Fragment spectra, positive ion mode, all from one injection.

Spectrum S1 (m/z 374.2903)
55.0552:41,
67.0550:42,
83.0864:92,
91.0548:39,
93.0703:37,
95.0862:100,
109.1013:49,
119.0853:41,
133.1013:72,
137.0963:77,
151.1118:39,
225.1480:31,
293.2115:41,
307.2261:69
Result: C20H40NO5+; most likely C20H36O5 as [M+NH4]+. No structure assigned. Estimated probability 0.78. CE 27.5.
Fragment ions: 293.2115 C18H29O3+ (loss of C2H11NO2) | 151.1118 C10H15O+ | 137.0963 C9H13O+ | 133.1013 C10H13+ | 119.0853 C9H11+ | 109.1013 C8H13+ | 95.0862 C7H11+ | 93.0703 C7H9+ | 91.0548 C7H7+ | 83.0864 C6H11+ | 67.0550 C5H7+ | 55.0552 C4H7+

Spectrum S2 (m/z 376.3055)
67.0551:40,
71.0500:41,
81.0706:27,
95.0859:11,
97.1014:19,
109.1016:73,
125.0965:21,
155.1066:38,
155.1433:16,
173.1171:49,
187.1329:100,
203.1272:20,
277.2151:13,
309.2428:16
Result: C20H42NO5+; most likely C20H38O5 as [M+NH4]+. No structure assigned. Estimated probability 0.88. CE 27.5.
Fragment ions: 309.2428 C19H33O3+ (loss of CH9NO2) | 203.1272 C10H19O4+ | 187.1329 C10H19O3+ | 173.1171 C9H17O3+ | 155.1433 C10H19O+ | 155.1066 C9H15O2+ | 125.0965 C8H13O+ | 109.1016 C8H13+ | 97.1014 C7H13+ | 95.0859 C7H11+ | 81.0706 C6H9+ | 71.0500 C4H7O+ | 67.0551 C5H7+

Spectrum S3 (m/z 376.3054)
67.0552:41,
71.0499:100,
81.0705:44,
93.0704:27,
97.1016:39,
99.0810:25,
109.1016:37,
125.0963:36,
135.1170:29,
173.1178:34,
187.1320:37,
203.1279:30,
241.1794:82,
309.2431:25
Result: C20H42NO5+; most likely C20H38O5 as [M+NH4]+. No structure assigned. Class: Fatty Acyls. Estimated probability 0.89. CE 27.5.
Fragment ions: 309.2431 C19H33O3+ (loss of CH9NO2) | 203.1279 C10H19O4+ | 173.1178 C9H17O3+ | 135.1170 C10H15+ | 125.0963 C8H13O+ | 109.1016 C8H13+ | 99.0810 C6H11O+ | 97.1016 C7H13+ | 93.0704 C7H9+ | 81.0705 C6H9+ | 71.0499 C4H7O+ | 67.0552 C5H7+

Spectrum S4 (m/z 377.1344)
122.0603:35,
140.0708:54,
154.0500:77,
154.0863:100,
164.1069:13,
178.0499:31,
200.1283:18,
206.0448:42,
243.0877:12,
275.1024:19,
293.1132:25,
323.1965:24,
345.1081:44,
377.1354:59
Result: Best ion formula, uncertain: C18H21N2O7+. Estimated probability 0.65. CE 27.5.
Fragment ions: 377.1354 C18H21N2O7+ precursor | 345.1081 C17H17N2O6+ (loss of CH4O) | 293.1132 C14H17N2O5+ (loss of C4H4O2) | 275.1024 C14H15N2O4+ | 206.0448 C10H8NO4+ | 178.0499 C9H8NO3+ | 164.1069 C10H14NO+ | 154.0863 C8H12NO2+ | 154.0500 C7H8NO3+ | 140.0708 C7H10NO2+ | 122.0603 C7H8NO+

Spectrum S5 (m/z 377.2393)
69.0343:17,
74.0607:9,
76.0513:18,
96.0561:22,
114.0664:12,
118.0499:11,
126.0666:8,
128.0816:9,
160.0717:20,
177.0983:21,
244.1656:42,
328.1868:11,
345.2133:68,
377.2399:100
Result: Best ion formula, uncertain: C16H33N4O6+. Estimated probability 0.65. CE 27.5.
Fragment ions: 377.2399 C16H33N4O6+ precursor | 345.2133 C15H29N4O5+ (loss of CH4O) | 328.1868 C15H26N3O5+ (loss of CH7NO) | 244.1656 C11H22N3O3+ | 177.0983 C5H13N4O3+ | 160.0717 C5H10N3O3+ | 128.0816 C5H10N3O+ | 126.0666 C5H8N3O+ | 118.0499 C4H8NO3+ | 114.0664 C4H8N3O+ | 96.0561 C4H6N3+ | 74.0607 C3H8NO+ | 69.0343 C4H5O+

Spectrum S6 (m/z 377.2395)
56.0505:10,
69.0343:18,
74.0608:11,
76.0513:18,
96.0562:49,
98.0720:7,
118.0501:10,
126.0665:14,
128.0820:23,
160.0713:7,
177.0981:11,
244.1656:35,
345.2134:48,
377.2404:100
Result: Best ion formula, uncertain: C16H33N4O6+. Estimated probability 0.65. CE 27.5.
Fragment ions: 377.2404 C16H33N4O6+ precursor | 345.2134 C15H29N4O5+ (loss of CH4O) | 244.1656 C11H22N3O3+ | 177.0981 C5H13N4O3+ | 160.0713 C5H10N3O3+ | 128.0820 C5H10N3O+ | 126.0665 C5H8N3O+ | 118.0501 C4H8NO3+ | 98.0720 C4H8N3+ | 96.0562 C4H6N3+ | 74.0608 C3H8NO+ | 69.0343 C4H5O+ | 56.0505 C3H6N+

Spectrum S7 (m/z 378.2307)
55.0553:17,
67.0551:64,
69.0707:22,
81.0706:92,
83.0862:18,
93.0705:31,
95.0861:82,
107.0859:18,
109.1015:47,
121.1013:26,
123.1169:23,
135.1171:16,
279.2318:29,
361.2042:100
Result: Precursor loses NH3 to 361.2042. Low-mass fragments fit 135.1171 C10H15+, 123.1169 C9H15+, 121.1013 C9H13+, 109.1015 C8H13+, 107.0859 C8H11+, 95.0861 C7H11+, 93.0705 C7H9+, 83.0862 C6H11+. No formula scored well. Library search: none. CE 27.5.

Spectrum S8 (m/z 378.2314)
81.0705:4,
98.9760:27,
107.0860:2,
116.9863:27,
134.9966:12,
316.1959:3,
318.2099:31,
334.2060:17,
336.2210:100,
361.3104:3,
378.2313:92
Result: Precursor loses C2H2O to 336.2210, C2H4O2 to 318.2099. Candidate ion formulas, none certain: C18H36NO5S+ (57% of fragment height). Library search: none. CE 27.5.

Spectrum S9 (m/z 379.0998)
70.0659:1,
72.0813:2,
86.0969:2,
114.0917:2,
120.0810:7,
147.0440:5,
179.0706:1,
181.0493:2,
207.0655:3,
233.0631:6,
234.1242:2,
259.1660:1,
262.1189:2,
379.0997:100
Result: Low-mass fragments fit 120.0810 C8H10N+, 114.0917 C6H12NO+, 86.0969 C5H12N+, 72.0813 C4H10N+. Often a marker: 120.0810 (phenylalanine immonium), 86.0969 (leucine or isoleucine immonium); isomers are possible. No formula scored well. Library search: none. CE 27.5.

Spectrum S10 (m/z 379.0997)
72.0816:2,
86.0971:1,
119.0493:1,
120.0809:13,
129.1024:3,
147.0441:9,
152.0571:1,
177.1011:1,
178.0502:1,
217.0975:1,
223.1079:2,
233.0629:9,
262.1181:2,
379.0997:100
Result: Candidate ion formulas, none certain: C14H15N6O7+ (89% of fragment height). Top candidate: [M+H]+ of C14H14N6O7. Assuming C14H15N6O7+: peaks explained: 223.1079 C11H15N2O3+, 217.0975 C12H13N2O2+, 178.0502 C9H8NO3+, 152.0571 C5H6N5O+, 147.0441 C9H7O2+, 120.0809 C8H10N+, 119.0493 C8H7O+, 72.0816 C4H10N+. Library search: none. CE 27.5.

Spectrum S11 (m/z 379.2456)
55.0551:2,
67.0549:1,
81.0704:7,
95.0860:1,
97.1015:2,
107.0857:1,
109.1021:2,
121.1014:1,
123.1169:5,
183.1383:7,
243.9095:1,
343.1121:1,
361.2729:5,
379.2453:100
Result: C20H36NaO5+; most likely C20H36O5 as [M+Na]+. No structure assigned. Estimated probability 0.73. CE 27.5.
Ranked candidates for C20H36O5 [M+Na]+: 13,14-dihydro Prostaglandin E1, CCCCCC(O)CCC1C(O)CC(=O)C1CCCCCCC(=O)O, p=0.16 | something else, p=0.84
Fragment ions: 379.2453 C20H36NaO5+ precursor | 183.1383 C11H19O2+ | 123.1169 C9H15+ | 121.1014 C9H13+ | 109.1021 C8H13+ | 107.0857 C8H11+ | 97.1015 C7H13+ | 95.0860 C7H11+ | 81.0704 C6H9+ | 67.0549 C5H7+ | 55.0551 C4H7+

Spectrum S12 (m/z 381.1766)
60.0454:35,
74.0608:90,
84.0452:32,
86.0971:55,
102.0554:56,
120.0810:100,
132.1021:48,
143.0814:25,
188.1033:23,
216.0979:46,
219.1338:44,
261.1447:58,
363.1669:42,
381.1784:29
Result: Tentatively Asn-Thr-Phe, CC(O)C(NC(=O)C(N)CC(N)=O)C(=O)NC(Cc1ccccc1)C(=O)O or a related isomer (C17H24N4O6, [M+H]+). Estimated probability 0.69. CE 27.5.
Ranked candidates for C17H24N4O6 [M+H]+: Asn-Thr-Phe, CC(O)C(NC(=O)C(N)CC(N)=O)C(=O)NC(Cc1ccccc1)C(=O)O, p=0.69 | something else, p=0.31
Fragment ions: 381.1784 C17H25N4O6+ precursor | 363.1669 C17H23N4O5+ (loss of H2O) | 261.1447 C11H21N2O5+ | 219.1338 C9H19N2O4+ | 216.0979 C8H14N3O4+ | 188.1033 C7H14N3O3+ | 143.0814 C6H11N2O2+ | 132.1021 C6H14NO2+ | 120.0810 C8H10N+ | 102.0554 C4H8NO2+ | 86.0971 C5H12N+ | 84.0452 C4H6NO+ | 74.0608 C3H8NO+ | 60.0454 C2H6NO+

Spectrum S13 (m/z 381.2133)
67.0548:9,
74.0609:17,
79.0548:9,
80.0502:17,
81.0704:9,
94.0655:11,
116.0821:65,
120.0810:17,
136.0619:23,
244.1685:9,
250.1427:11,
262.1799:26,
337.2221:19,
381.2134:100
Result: Low-mass fragments fit 136.0619 C5H6N5+, 120.0810 C8H10N+, 116.0821 C4H10N3O+, 94.0655 C6H8N+, 81.0704 C6H9+, 79.0548 C6H7+, 67.0548 C5H7+. Often a marker: 136.0619 (protonated adenine), 120.0810 (phenylalanine immonium); isomers are possible. No formula scored well. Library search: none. CE 27.5.

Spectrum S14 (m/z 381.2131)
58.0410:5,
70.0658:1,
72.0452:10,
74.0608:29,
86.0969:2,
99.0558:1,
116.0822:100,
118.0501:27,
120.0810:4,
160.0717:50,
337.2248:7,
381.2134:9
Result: Best ion formula, uncertain: C18H29N4O5+. Estimated probability 0.51. CE 27.5.
Fragment ions: 381.2134 C18H29N4O5+ precursor | 337.2248 C17H29N4O3+ (loss of CO2) | 160.0717 C5H10N3O3+ | 120.0810 C8H10N+ | 118.0501 C4H8NO3+ | 116.0822 C4H10N3O+ | 74.0608 C3H8NO+ | 72.0452 C3H6NO+

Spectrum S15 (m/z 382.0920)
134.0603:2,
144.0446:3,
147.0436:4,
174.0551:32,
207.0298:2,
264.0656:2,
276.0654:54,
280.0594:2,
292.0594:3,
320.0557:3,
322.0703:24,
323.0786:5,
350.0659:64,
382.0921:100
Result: C20H16NO7+; most likely C20H15NO7 as [M+H]+. No structure assigned. Estimated probability 0.78. CE 27.5.
Fragment ions: 382.0921 C20H16NO7+ precursor | 350.0659 C19H12NO6+ (loss of CH4O) | 320.0557 C18H10NO5+ (loss of C2H6O2) | 276.0654 C17H10NO3+ | 174.0551 C10H8NO2+ | 147.0436 C9H7O2+ | 144.0446 C9H6NO+

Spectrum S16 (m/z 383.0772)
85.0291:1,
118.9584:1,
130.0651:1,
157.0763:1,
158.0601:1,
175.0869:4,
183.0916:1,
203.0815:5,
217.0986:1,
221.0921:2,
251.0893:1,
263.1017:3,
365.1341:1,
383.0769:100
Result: Low-mass fragments fit 157.0763 C10H9N2+, 130.0651 C9H8N+, 85.0291 C4H5O2+. Often a marker: 130.0651 (indole methylene); isomers are possible. No formula scored well. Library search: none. CE 27.5.

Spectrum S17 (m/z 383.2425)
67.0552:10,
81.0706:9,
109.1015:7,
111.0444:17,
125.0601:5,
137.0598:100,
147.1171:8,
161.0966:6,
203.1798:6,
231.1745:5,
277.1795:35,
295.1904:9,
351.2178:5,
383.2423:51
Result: C21H35O6+; most likely C21H34O6 as [M+H]+. No structure assigned. Estimated probability 0.80. CE 27.5.
Fragment ions: 383.2423 C21H35O6+ precursor | 351.2178 C20H31O5+ (loss of CH4O) | 295.1904 C17H27O4+ (loss of C4H8O2) | 277.1795 C17H25O3+ | 231.1745 C16H23O+ | 203.1798 C15H23+ | 161.0966 C11H13O+ | 147.1171 C11H15+ | 137.0598 C8H9O2+ | 125.0601 C7H9O2+ | 111.0444 C6H7O2+ | 109.1015 C8H13+ | 81.0706 C6H9+ | 67.0552 C5H7+

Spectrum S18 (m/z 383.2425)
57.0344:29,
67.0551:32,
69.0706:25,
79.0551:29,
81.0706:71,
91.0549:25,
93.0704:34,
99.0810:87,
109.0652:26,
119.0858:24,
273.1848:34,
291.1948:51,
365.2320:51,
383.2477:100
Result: Precursor loses H2O to 365.2320. Low-mass fragments fit 119.0858 C9H11+, 109.0652 C7H9O+, 99.0810 C6H11O+, 93.0704 C7H9+, 91.0549 C7H7+. Often a marker: 91.0549 (benzyl or tropylium); isomers are possible. No formula scored well. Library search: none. CE 27.5.

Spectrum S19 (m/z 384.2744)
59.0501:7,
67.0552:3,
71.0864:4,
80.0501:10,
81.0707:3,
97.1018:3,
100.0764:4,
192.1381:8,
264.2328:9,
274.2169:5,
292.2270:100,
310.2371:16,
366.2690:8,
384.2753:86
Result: C21H38NO5+; most likely C21H37NO5 as [M+H]+. No structure assigned. Estimated probability 0.70. CE 27.5.
Fragment ions: 384.2753 C21H38NO5+ precursor | 310.2371 C18H32NO3+ (loss of C3H6O2) | 292.2270 C18H30NO2+ (loss of C3H8O3) | 274.2169 C18H28NO+ | 264.2328 C17H30NO+ | 192.1381 C12H18NO+ | 80.0501 C5H6N+ | 59.0501 C3H7O+

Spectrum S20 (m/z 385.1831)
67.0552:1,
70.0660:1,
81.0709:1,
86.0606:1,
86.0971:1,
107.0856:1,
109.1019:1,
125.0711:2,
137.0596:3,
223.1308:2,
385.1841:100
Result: Precursor loses C6H10O5 to 223.1308. Low-mass fragments fit 125.0711 C6H9N2O+, 109.1019 C8H13+, 107.0856 C8H11+, 86.0971 C5H12N+, 86.0606 C4H8NO+. Often a marker: 86.0971 (leucine or isoleucine immonium); isomers are possible. Candidate ion formulas, none certain: C15H25N6O6+ (77% of fragment height). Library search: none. CE 27.5.

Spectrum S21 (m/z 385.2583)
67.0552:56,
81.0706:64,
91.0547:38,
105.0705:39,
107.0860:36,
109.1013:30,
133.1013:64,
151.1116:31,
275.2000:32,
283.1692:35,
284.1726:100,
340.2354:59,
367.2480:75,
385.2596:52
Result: Ion formula C21H37O6+; adduct and structure open. Estimated probability 0.99. CE 27.5.
Fragment ions: 385.2596 C21H37O6+ precursor | 367.2480 C21H35O5+ (loss of H2O) | 283.1692 C19H23O2+ | 275.2000 C18H27O2+ | 151.1116 C10H15O+ | 133.1013 C10H13+ | 109.1013 C8H13+ | 107.0860 C8H11+ | 105.0705 C8H9+ | 91.0547 C7H7+ | 81.0706 C6H9+ | 67.0552 C5H7+

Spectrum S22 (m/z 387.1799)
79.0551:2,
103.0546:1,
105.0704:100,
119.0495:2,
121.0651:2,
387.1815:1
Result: Best ion formula, uncertain: C22H27O6+. Estimated probability 0.86. CE 27.5.
Fragment ions: 387.1815 C22H27O6+ precursor | 105.0704 C8H9+

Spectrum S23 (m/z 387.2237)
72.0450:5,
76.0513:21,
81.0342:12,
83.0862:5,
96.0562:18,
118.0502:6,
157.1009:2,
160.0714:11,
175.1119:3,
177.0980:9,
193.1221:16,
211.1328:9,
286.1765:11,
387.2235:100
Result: Best ion formula, uncertain: C17H31N4O6+. Estimated probability 0.77. CE 27.5.
Fragment ions: 387.2235 C17H31N4O6+ precursor | 286.1765 C13H24N3O4+ | 211.1328 C12H19O3+ | 193.1221 C12H17O2+ | 177.0980 C5H13N4O3+ | 175.1119 C12H15O+ | 160.0714 C5H10N3O3+ | 157.1009 C12H13+ | 118.0502 C4H8NO3+ | 96.0562 C4H6N3+ | 83.0862 C6H11+ | 81.0342 C5H5O+ | 72.0450 C3H6NO+

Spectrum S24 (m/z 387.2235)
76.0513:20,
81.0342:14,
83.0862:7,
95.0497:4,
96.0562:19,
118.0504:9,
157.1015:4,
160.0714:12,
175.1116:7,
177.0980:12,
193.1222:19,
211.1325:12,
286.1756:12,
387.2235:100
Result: Best ion formula, uncertain: C17H31N4O6+. Estimated probability 0.77. CE 27.5.
Fragment ions: 387.2235 C17H31N4O6+ precursor | 286.1756 C13H24N3O4+ | 211.1325 C12H19O3+ | 193.1222 C12H17O2+ | 177.0980 C5H13N4O3+ | 175.1116 C12H15O+ | 160.0714 C5H10N3O3+ | 157.1015 C12H13+ | 118.0504 C4H8NO3+ | 96.0562 C4H6N3+ | 95.0497 C6H7O+ | 83.0862 C6H11+ | 81.0342 C5H5O+

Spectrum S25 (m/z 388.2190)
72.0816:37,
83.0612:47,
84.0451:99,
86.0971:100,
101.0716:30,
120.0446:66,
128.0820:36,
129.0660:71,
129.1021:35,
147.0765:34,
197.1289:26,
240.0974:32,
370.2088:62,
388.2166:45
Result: Tentatively Gln-Gln-Leu, CC(C)CC(NC(=O)C(CCC(N)=O)NC(=O)C(N)CCC(N)=O)C(=O)O or a related isomer (C16H29N5O6, [M+H]+). Class: Polypeptides. Estimated probability 0.51. CE 27.5.
Ranked candidates for C16H29N5O6 [M+H]+: Gln-Gln-Leu, CC(C)CC(NC(=O)C(CCC(N)=O)NC(=O)C(N)CCC(N)=O)C(=O)O, p=0.43 | Gln-Gln-Ile, CCC(C)C(NC(=O)C(CCC(N)=O)NC(=O)C(N)CCC(N)=O)C(=O)O, p=0.10 | something else, p=0.47
Fragment ions: 388.2166 C16H30N5O6+ precursor | 370.2088 C16H28N5O5+ (loss of H2O) | 240.0974 C10H14N3O4+ | 197.1289 C10H17N2O2+ | 147.0765 C5H11N2O3+ | 129.1021 C6H13N2O+ | 129.0660 C5H9N2O2+ | 128.0820 C5H10N3O+ | 120.0446 C7H6NO+ | 101.0716 C4H9N2O+ | 86.0971 C5H12N+ | 84.0451 C4H6NO+ | 83.0612 C4H7N2+ | 72.0816 C4H10N+

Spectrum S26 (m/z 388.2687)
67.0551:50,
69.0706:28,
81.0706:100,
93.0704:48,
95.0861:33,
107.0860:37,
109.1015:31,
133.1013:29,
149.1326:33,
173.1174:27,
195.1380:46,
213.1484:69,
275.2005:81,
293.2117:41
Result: C20H38NO6+; most likely C20H34O6 as [M+NH4]+. No structure assigned. Estimated probability 0.85. CE 27.5.
Fragment ions: 293.2117 C18H29O3+ (loss of C2H9NO3) | 275.2005 C18H27O2+ | 213.1484 C12H21O3+ | 195.1380 C12H19O2+ | 173.1174 C9H17O3+ | 149.1326 C11H17+ | 133.1013 C10H13+ | 109.1015 C8H13+ | 107.0860 C8H11+ | 95.0861 C7H11+ | 93.0704 C7H9+ | 81.0706 C6H9+ | 69.0706 C5H9+ | 67.0551 C5H7+

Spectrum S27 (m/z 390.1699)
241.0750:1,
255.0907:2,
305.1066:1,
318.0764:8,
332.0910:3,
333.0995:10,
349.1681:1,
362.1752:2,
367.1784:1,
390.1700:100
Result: C24H24NO4+; most likely C24H24NO4 as [M]+. No structure assigned. Estimated probability 0.73. CE 27.5.
Ranked candidates: CC(C)CCc1c2[n+](cc3c4c(ccc13)OCO4)CCc1cc3c(cc1-2)OCO3 as [M]+, p=0.33 | CCCCN1c2c(ccc3cc4c(cc23)OCO4)-c2ccc3c(c2C1C)OCO3 as [M+H]+, p=0.10 | CCC(C)C1c2c(ccc3c2OCO3)-c2ccc3cc4c(cc3c2N1C)OCO4 as [M+H]+, p=0.07 | CCCCCc1c2[n+](cc3c4c(ccc13)OCO4)CCc1cc3c(cc1-2)OCO3 as [M]+, p=0.07 | something else, p=0.43
Fragment ions: 390.1700 C24H24NO4+ precursor | 362.1752 C23H24NO3+ (loss of CO) | 349.1681 C22H23NO3+• | 333.0995 C20H15NO4+• | 318.0764 C19H12NO4+ (loss of C5H12)

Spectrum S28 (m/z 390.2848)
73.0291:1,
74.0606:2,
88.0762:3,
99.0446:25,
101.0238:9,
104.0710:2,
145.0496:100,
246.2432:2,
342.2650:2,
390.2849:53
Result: Low-mass fragments fit 145.0496 C6H9O4+, 101.0238 C4H5O3+, 99.0446 C5H7O2+. No formula scored well. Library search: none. CE 27.5.

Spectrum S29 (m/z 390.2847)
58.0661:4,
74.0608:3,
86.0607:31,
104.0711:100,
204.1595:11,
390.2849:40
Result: Candidate ion formulas, none certain: C20H40NO6+ (83% of fragment height). Assuming C20H40NO6+: main product ions: 204.1595 C10H22NO3+, 104.0711 C4H10NO2+, 86.0607 C4H8NO+, 58.0661 C3H8N+. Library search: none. CE 27.5.

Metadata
Organism listed for the study: Astragalus membranaceus
MS platform: Q Exactive
Dataset: Reference metabolome of Astragalus membranaceus, several tissues, redundant spectra removed
